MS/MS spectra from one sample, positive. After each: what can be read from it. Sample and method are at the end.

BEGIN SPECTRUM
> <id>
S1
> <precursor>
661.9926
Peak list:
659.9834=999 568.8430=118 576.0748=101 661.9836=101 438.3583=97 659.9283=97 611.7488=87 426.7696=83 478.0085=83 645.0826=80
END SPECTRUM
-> Reads as inorganic or metal-containing ion. RT = 1.6 min

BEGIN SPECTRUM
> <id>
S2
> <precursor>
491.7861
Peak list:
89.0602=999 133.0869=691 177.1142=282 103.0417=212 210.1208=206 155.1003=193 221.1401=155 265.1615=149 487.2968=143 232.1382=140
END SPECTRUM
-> Fragments with one fitting formula: 89.0602 C4H9O2+. Commonly read as 89.0602 (polyethylene glycol unit), though other structures fit. RT = 3.6 min

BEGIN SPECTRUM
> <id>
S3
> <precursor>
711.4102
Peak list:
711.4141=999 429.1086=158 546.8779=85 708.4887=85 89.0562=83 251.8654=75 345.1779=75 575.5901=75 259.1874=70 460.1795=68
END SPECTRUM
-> Tentative composition C32H64NaO15+. This ion alone may not settle the call. RT = 4.6 min

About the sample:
Species: Homo sapiens
MS platform: maXis impact HD
Method: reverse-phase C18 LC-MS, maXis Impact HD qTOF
Material: stool (fecal swab)
Extract: 90% ethanol-water
Dataset: American Gut Phase 1 - Metabolomics
Accession: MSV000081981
